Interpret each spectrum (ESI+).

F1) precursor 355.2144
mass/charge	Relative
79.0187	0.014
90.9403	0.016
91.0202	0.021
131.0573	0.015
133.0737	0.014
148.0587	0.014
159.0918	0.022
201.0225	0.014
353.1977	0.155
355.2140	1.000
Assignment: Tentative composition C23H28N2Na+. A better scan would help confirm this. Observed at 386 s.

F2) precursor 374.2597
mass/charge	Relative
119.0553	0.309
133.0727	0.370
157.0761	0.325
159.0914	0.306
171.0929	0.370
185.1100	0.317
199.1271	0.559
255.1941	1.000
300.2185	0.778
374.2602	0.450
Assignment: Fragments with one fitting formula: 159.0914 C10H11N2+, 157.0761 C10H9N2+. Often a marker: 159.0914 (tryptophan immonium); isomers are possible. Observed at 388 s.

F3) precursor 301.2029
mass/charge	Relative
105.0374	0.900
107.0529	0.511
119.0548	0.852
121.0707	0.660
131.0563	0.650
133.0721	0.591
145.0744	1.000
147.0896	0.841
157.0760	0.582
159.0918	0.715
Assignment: Fragments with one fitting formula: 159.0918 C10H11N2+, 157.0760 C10H9N2+. Often a marker: 159.0918 (tryptophan immonium); isomers are possible. Observed at 389 s.

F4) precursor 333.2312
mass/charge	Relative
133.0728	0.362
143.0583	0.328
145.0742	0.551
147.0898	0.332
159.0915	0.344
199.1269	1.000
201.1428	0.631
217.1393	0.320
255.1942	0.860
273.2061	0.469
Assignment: Fragments with one fitting formula: 159.0915 C10H11N2+. Often a marker: 159.0915 (tryptophan immonium); isomers are possible. Observed at 390 s.

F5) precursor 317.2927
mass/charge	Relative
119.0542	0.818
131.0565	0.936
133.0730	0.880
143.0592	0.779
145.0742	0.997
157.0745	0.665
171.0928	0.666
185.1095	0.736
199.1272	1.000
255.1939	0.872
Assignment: No annotation. Observed at 392 s.

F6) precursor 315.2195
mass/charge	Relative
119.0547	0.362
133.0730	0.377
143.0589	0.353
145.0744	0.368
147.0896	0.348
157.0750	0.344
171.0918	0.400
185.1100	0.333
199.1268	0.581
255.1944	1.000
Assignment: Fragments with one fitting formula: 171.0918 C11H11N2+. Observed at 401 s.

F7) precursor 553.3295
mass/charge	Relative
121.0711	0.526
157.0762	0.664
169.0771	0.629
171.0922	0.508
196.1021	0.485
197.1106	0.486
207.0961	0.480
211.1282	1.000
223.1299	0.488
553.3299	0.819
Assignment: Fragments with one fitting formula: 171.0922 C11H11N2+, 157.0762 C10H9N2+. Observed at 411 s.

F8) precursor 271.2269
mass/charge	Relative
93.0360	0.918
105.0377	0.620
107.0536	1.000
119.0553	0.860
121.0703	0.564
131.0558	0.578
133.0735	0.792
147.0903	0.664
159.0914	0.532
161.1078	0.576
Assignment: No annotation. Observed at 414 s.

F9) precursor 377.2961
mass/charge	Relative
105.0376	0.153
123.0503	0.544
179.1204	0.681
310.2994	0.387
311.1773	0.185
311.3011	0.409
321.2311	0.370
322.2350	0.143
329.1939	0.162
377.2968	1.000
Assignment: Unassigned. Observed at 420 s.

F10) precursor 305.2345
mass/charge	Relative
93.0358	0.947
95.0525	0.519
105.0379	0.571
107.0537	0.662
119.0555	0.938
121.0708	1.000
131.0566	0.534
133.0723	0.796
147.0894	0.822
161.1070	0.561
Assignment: Fragments with one fitting formula: 161.1070 C10H13N2+. Observed at 433 s.

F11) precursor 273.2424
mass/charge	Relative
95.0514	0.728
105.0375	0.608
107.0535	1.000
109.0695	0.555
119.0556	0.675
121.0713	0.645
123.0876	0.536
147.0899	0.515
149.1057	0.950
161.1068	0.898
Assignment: Unassigned. Observed at 444 s.

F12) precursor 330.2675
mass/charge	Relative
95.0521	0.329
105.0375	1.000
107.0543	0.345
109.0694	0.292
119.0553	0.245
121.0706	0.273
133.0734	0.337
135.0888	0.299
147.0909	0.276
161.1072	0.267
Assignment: No annotation. Observed at 455 s.

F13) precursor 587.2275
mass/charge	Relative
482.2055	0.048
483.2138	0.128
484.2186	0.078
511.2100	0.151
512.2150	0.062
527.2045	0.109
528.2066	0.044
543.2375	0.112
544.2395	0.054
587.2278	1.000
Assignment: Mass differences fit CO2 to 543.2375, C2H4O2 to 527.2045. Formula candidates: C26H39N2O11S+ (score 0.24, explains 87%). Observed at 457 s.

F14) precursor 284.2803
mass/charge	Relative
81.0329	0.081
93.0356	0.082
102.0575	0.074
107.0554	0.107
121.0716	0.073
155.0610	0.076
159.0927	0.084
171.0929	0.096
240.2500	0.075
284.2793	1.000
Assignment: No annotation. Observed at 471 s.

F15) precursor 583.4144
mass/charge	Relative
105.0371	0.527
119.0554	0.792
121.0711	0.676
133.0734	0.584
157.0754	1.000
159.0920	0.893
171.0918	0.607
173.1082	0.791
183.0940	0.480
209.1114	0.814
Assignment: Fragments with one fitting formula: 171.0918 C11H11N2+, 159.0920 C10H11N2+. Often a marker: 159.0920 (tryptophan immonium); isomers are possible. Observed at 489 s.

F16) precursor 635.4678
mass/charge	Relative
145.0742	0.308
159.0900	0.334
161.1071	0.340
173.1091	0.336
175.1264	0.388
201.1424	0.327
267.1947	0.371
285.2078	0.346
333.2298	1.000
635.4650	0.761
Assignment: Fragments with one fitting formula: 161.1071 C10H13N2+. Observed at 493 s.

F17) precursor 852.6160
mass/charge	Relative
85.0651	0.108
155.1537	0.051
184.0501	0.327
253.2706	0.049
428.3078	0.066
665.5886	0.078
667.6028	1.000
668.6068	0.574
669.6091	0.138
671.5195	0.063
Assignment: Tentative composition C48H87NO9P+. Estimated probability 0.52. Observed at 505 s.
Peaks: 85.0651 C5H9O+; 665.5886 C45H77O3+; 667.6028 C45H79O3+

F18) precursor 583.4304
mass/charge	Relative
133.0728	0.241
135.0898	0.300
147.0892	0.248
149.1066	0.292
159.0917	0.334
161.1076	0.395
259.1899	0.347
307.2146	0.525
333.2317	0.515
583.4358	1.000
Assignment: Fragments with one fitting formula: 161.1076 C10H13N2+, 159.0917 C10H11N2+. Often a marker: 159.0917 (tryptophan immonium); isomers are possible. Observed at 511 s.

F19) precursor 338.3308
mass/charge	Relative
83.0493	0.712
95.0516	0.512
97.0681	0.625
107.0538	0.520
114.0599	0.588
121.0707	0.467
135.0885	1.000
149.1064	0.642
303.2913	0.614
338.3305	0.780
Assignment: Fragments with one fitting formula: 83.0493 C5H7O+. Observed at 522 s.

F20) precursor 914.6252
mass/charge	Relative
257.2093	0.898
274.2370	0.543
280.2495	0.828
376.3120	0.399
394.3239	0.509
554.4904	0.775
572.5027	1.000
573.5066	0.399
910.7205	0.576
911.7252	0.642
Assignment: Unknown. Observed at 524 s.

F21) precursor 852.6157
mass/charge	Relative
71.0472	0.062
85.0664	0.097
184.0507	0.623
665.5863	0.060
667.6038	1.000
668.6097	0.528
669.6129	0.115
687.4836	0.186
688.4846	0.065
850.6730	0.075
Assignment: Tentative composition C48H87NO9P+. Estimated probability 0.52. Observed at 540 s.
Peaks: 667.6038 C45H79O3+; 668.6097 C41H83NO3P+

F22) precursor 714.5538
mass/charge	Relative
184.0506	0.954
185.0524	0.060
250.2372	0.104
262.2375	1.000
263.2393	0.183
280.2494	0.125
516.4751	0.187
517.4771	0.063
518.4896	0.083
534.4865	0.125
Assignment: Probably HexCer 34:2;O3, C40H75NO9, as [M+H]+. Observed at 542 s.

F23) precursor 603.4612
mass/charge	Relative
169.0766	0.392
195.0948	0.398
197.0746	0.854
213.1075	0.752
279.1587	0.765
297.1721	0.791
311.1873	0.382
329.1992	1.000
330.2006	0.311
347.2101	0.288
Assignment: Fragments with one fitting formula: 169.0766 C11H9N2+. Observed at 555 s.

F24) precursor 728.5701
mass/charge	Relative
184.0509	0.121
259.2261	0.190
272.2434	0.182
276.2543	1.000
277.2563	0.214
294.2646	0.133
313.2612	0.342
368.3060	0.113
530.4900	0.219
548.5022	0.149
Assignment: Probably HexCer 35:2;O3, C41H77NO9, as [M+H]+. Estimated probability 0.78. Observed at 556 s.
Peaks: 184.0509 C12H8O2+•; 259.2261 C15H31O3+; 276.2543 C15H34NO3+; 548.5022 C35H66NO3+

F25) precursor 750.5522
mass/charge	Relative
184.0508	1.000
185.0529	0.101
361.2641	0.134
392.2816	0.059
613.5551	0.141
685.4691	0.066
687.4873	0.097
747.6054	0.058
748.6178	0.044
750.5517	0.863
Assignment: Tentative composition C41H77NNaO9+. This ion alone may not settle the call. Observed at 556 s.

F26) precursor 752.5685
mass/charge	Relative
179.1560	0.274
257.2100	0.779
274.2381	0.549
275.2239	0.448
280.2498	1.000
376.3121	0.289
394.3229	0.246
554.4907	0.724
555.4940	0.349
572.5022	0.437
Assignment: Tentative composition C43H78NO9+. This ion alone may not settle the call. Estimated probability 0.77. Observed at 560 s.
Peaks: 274.2381 C15H32NO3+; 275.2239 C18H29NO+•; 376.3121 C28H40+•; 394.3229 C28H42O+•; 572.5022 C37H66NO3+

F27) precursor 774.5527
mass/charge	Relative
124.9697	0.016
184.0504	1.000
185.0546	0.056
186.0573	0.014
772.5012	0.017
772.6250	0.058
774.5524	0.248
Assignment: Probably HexCer 37:4;O3, C43H77NO9, as [M+Na]+. A better scan would help confirm this. Estimated probability 0.76. Observed at 563 s.
Peaks: 184.0504 C10H9NaO2+•; 774.5524 C43H77NNaO9+ (precursor)

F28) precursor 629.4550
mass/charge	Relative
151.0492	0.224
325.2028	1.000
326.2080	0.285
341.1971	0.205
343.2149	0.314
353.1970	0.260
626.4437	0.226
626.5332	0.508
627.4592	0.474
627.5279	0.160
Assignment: Unknown. Observed at 568 s.

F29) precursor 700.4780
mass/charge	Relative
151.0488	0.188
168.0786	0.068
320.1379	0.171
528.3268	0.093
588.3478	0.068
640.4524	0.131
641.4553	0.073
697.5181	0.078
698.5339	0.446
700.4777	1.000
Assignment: Tentative composition C41H66NO8+. A better scan would help confirm this. Observed at 569 s.

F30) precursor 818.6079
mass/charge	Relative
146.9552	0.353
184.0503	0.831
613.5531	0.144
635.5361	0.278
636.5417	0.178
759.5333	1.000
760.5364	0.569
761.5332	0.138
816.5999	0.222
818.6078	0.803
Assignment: Mass differences fit C3H9N to 759.5333. Observed at 583 s.

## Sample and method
Species: Sarcophyton glaucum
Instrument: maXis
Preparation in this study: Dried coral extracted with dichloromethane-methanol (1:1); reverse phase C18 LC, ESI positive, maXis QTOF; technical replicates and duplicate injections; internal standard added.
This injection: extract: dichloromethane-methanol (1:1); latitude and longitude as deposited: 6.98 N, 134.22 E; setting: Peleliu; material: soft coral crude extract; method: C18 reverse phase, ESI positive, maXis; strain: S. glaucum clade F
Dataset: Sarcophyton coral samples from Palau
Tags: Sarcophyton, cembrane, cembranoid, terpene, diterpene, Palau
